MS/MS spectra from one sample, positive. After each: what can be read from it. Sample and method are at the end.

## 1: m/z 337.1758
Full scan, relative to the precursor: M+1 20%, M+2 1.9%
136.076 <1000> (C8H10NO+)
147.009 <294>
150.092 <238> (C9H12NO+ (C8H13NO4 lost))
206.084 <235>
148.076 <229> (C9H10NO+ (C8H15NO4 lost))
134.094 <214>
177.019 <187> (C9H5O4+ (C8H20N2O lost))
182.157 <187>
119.086 <172> (C9H11+)
122.095 <167>
293.084 <155>
130.063 <146>
137.079 <143>
215.153 <134>
162.066 <116>
192.075 <116>
102.007 <113>
163.007 <107>
257.965 <98>
161.057 <98> (C5H9N2O4+ (C12H16O lost))
187.075 <98> (C12H11O2+ (C5H14N2O3 lost))
236.053 <98>
What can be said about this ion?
Ion formula probably C17H25N2O5+. This ion alone may not settle the call. Retention time: 2.8 min. Energy setting: 15.

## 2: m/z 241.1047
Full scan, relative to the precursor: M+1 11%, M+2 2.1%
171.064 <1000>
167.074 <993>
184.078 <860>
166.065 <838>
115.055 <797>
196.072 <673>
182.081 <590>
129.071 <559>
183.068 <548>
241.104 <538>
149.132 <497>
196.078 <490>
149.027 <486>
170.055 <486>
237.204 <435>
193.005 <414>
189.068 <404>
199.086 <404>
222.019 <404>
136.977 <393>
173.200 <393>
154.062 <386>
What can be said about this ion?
Fragments with one fitting formula: 170.055 C6H8N3O3+, 115.055 C9H7+. Formula: undetermined. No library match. Retention time: 2.8 min. Energy setting: 15.

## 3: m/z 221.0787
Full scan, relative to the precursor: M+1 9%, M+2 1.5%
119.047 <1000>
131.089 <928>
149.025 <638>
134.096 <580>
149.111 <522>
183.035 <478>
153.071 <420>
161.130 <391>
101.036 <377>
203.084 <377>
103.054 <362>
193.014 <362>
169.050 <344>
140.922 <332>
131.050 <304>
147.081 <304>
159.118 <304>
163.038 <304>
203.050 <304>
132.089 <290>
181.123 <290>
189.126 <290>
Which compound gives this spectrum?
Formula: undetermined. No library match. Retention time: 3.1 min. Energy setting: 15.

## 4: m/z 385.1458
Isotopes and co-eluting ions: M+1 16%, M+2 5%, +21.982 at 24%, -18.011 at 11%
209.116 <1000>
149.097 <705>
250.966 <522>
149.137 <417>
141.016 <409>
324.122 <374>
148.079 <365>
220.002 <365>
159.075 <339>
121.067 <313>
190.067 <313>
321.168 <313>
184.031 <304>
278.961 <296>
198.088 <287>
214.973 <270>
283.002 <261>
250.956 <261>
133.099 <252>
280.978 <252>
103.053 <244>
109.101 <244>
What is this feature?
Composition C16H26NaO9+; not identified further. A better scan would help confirm this. Some main peaks are unassigned, so the spectrum may be mixed. Retention time: 3.3 min. Energy setting: 15.

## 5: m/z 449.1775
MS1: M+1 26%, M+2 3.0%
275.163 <1000>
449.179 <631> (C21H30NaO9+ (precursor))
277.183 <560>
233.046 <489> (C12H9O5+)
275.126 <409>
119.083 <398>
390.898 <384>
409.188 <338> (C21H29O8+ (HNaO lost))
276.124 <316>
107.084 <308>
272.154 <293>
170.096 <278>
274.112 <278>
281.112 <278>
218.079 <271>
245.101 <271>
275.121 <271>
352.073 <271>
277.141 <263> (C14H22NaO4+ (C7H8O5 lost))
274.106 <235>
167.107 <233> (C10H15O2+)
117.842 <232>
What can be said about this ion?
Ion C21H30NaO9+, likely [M+Na]+ of C21H30O9; structure open. A better scan would help confirm this. Retention time: 3.3 min. Energy setting: 15.

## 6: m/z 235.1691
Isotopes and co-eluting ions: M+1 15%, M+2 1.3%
177.127 <1000> (C12H17O+ (C3H6O lost))
107.048 <691> (C7H7O+ (C8H16O lost))
189.127 <346> (C13H17O+ (C2H6O lost))
111.081 <239> (C7H11O+ (C8H12O lost))
117.070 <214> (C9H9+ (C6H14O2 lost))
121.067 <170>
147.079 <170>
119.086 <164> (C9H11+ (C6H12O2 lost))
107.052 <156>
103.053 <156> (C8H7+ (C7H16O2 lost))
133.103 <143>
143.084 <129>
128.063 <122>
235.166 <115>
107.082 <104>
175.112 <97> (C12H15O+ (C3H8O lost))
129.069 <96> (C10H9+ (C5H14O2 lost))
147.118 <90> (C11H15+ (C4H8O2 lost))
142.078 <88>
176.070 <88>
165.091 <88> (C10H13O2+ (C5H10 lost))
162.105 <87>
Annotation?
Ion C15H23O2+, likely [M+H]+ of C15H22O2; structure open. Retention time: 2.8 min. Energy setting: 15.

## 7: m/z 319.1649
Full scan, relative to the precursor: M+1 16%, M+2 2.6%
130.065 <1000> (C9H8N+ (C8H15NO4 lost))
131.069 <104>
319.165 <74> (C17H23N2O4+ (precursor))
176.071 <51> (C10H10NO2+ (C7H13NO2 lost))
144.102 <43> (C7H14NO2+ (C10H9NO2 lost))
103.054 <36>
Annotation?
[M+H]+ of C17H22N2O4; best candidate, uncertain: C[N+](C)(C)CC(CC(=O)[O-])OC(=O)Cc1c[nH]c2ccccc12. Likely class: Indoles and derivatives. Retention time: 2.7 min. Energy setting: 15.
Structure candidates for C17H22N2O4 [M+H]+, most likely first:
  C[N+](C)(C)CC(CC(=O)[O-])OC(=O)Cc1c[nH]c2ccccc12: 0.62
  other: 0.38

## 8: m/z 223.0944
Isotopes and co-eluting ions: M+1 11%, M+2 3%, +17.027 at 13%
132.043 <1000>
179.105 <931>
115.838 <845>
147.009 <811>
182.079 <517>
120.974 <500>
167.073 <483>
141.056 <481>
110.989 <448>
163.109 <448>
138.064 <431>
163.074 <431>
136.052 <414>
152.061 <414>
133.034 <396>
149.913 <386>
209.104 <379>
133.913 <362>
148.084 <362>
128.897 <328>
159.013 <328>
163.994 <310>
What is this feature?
Neutral losses: CO2 to 179.105, C2H4O2 to 163.074. Formula: undetermined. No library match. Retention time: 3.1 min. Energy setting: 15.

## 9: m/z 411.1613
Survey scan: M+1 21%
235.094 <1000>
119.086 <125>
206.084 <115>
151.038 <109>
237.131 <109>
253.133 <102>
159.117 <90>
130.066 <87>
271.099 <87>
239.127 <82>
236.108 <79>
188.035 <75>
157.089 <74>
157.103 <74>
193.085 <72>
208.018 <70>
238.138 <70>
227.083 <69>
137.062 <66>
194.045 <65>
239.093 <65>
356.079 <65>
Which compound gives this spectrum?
Fragments with one fitting formula: 159.117 C12H15+, 130.066 C9H8N+, 119.086 C9H11+. Formula: undetermined. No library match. Retention time: 2.7 min. Energy setting: 15.

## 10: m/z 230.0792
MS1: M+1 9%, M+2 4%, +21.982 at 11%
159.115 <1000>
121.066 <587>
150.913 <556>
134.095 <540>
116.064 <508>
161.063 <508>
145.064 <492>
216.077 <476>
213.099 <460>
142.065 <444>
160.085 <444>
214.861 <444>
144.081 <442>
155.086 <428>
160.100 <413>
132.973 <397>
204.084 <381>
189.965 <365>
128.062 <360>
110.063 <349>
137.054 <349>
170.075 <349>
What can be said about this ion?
Ion formula probably C11H13NNaO3+. This ion alone may not settle the call. Some main peaks are unassigned, so the spectrum may be mixed. Retention time: 3.3 min. Energy setting: 15.

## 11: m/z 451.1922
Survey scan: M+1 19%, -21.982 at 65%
275.161 <1000> (C15H24NaO3+ (C6H8O6 lost))
451.192 <202> (C21H32NaO9+ (precursor))
276.165 <165>
199.022 <113>
277.177 <73> (C15H26NaO3+ (C6H6O6 lost))
141.019 <56> (C6H5O4+)
259.166 <42> (C15H24NaO2+ (C6H8O7 lost))
180.995 <30>
121.072 <27>
142.079 <26>
276.208 <26>
196.008 <25>
279.162 <24>
206.119 <24>
181.102 <22>
189.023 <22>
227.078 <20>
What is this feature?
Ion C21H32NaO9+, likely [M+Na]+ of C21H32O9; structure open. Retention time: 2.8 min. Energy setting: 15.

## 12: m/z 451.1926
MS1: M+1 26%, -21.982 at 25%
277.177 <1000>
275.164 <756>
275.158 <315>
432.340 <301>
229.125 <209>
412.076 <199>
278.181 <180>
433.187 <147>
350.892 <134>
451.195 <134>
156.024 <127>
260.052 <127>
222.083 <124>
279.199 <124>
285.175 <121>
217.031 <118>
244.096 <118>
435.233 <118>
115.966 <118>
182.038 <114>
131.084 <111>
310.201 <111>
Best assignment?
Ion formula probably C21H32NaO9+. This spectrum alone may not be enough to confirm it. Retention time: 3.2 min. Energy setting: 15.

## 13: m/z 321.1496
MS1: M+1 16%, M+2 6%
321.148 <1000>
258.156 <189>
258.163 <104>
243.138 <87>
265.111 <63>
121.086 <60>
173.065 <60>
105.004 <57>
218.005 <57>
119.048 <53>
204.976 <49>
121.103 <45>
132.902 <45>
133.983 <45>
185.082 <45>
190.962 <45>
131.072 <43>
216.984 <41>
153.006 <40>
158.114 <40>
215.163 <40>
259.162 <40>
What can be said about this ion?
Fragments with one fitting formula: 121.086 C5H13O3+. Formula: undetermined. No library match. Retention time: 3.1 min. Energy setting: 15.

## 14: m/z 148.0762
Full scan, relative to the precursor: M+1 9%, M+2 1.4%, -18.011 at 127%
148.076 <1000> (C9H10NO+ (precursor))
130.066 <432> (C9H8N+ (H2O lost))
120.081 <169> (C8H10N+ (CO lost))
106.065 <169> (C7H8N+ (C2H2O lost))
146.061 <140>
131.071 <128>
103.056 <95>
133.053 <94>
103.050 <83>
131.049 <77> (C9H7O+ (NH3 lost))
107.048 <75> (C7H7O+ (C2H3N lost))
118.065 <62> (C8H8N+ (CH2O lost))
107.053 <56>
119.074 <41>
131.027 <40>
142.997 <40>
101.037 <31>
135.043 <30>
115.055 <29>
107.069 <23>
124.959 <23>
119.070 <16>
What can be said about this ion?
Ion C9H10NO+, likely [M+H]+ of C9H9NO; structure open. Retention time: 2.9 min. Energy setting: 15.

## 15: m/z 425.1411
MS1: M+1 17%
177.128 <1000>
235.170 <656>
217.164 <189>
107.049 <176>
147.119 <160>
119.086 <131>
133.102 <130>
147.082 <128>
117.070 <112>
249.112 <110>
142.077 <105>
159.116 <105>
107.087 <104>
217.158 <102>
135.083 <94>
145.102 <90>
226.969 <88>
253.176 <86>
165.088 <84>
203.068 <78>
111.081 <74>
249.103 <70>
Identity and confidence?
Neutral losses: C6H8O6 to 249.112. Fragments with one fitting formula: 145.102 C11H13+, 133.102 C10H13+, 119.086 C9H11+, 117.070 C9H9+, 107.087 C8H11+. Formula candidates: C16H29N2O7S2+ (100% of fragment height). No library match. Retention time: 2.8 min. Energy setting: 15.

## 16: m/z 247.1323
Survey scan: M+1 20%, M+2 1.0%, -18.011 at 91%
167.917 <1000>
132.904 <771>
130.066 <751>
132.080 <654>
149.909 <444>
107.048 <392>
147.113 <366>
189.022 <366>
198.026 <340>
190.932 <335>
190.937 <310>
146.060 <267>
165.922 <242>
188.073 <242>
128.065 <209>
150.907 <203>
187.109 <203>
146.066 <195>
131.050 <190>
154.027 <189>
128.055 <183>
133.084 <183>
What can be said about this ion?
Ion formula probably C15H19O3+. This ion alone may not settle the call. Some main peaks are unassigned, so the spectrum may be mixed. Retention time: 3.4 min. Energy setting: 15.

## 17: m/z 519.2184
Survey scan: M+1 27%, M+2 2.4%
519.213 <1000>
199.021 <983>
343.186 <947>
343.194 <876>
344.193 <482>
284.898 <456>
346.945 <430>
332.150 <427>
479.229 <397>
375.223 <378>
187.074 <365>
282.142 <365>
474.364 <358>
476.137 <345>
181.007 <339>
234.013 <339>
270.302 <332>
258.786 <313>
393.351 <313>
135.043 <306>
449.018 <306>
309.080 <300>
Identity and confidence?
Ion formula probably C25H36NaO10+. A better scan would help confirm this. Retention time: 2.9 min. Energy setting: 15.

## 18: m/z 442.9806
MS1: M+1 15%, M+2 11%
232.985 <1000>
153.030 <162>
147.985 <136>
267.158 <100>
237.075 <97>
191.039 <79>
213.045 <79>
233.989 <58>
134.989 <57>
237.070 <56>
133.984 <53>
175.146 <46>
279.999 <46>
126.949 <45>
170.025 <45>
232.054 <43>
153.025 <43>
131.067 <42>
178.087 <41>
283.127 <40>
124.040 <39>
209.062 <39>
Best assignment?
Reads as inorganic or metal-containing ion. A better scan would help confirm this. Retention time: 2.8 min. Energy setting: 15.

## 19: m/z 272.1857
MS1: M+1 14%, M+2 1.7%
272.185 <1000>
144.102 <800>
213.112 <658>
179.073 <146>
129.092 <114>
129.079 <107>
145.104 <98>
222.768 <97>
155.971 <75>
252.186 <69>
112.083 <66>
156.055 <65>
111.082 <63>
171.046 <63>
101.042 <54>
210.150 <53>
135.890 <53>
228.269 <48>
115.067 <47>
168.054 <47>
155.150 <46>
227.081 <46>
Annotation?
Neutral losses: C3H9N to 213.112. Formula candidates: C14H26NO4+ (40% of fragment height). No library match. Retention time: 3.0 min. Energy setting: 15.

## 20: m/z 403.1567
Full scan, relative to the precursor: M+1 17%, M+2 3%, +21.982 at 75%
227.125 <1000> (C10H20NaO4+ (C6H8O6 lost))
229.082 <178>
403.155 <164> (C16H28NaO10+ (precursor))
229.087 <85> (C14H13O3+ (C2H15NaO7 lost))
228.129 <71>
214.790 <29>
192.246 <25>
230.085 <24>
229.096 <24>
286.121 <24>
119.048 <24>
153.057 <23>
264.193 <23>
398.218 <23>
191.108 <23>
161.059 <22>
376.253 <22>
231.111 <22>
204.051 <21>
309.261 <21>
154.967 <21>
229.131 <21>
Identity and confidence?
Ion formula probably C16H28NaO10+. Retention time: 3.1 min. Energy setting: 15.

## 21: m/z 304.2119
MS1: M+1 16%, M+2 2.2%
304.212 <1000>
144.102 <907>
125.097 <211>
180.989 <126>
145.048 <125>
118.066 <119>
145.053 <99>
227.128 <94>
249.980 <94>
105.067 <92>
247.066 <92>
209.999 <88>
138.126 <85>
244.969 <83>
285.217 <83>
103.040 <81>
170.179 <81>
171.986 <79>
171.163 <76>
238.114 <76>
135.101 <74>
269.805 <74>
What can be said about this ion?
Fragments with one fitting formula: 135.101 C6H15O3+, 125.097 C8H13O+, 118.066 C8H8N+. Formula candidates: C15H30NO5+ (47% of fragment height). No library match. Retention time: 3.4 min. Energy setting: 15.

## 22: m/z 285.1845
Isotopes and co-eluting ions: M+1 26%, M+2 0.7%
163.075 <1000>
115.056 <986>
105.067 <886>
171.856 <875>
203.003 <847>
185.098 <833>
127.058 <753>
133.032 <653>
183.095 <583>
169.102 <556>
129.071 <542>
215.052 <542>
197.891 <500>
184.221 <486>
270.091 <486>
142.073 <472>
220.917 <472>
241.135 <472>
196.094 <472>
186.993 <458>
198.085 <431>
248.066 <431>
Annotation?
Ion formula probably C19H25O2+. Some main peaks are unassigned, so the spectrum may be mixed. Retention time: 3.0 min. Energy setting: 15.

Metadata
Instrument: Waters SYNAPT G2-S
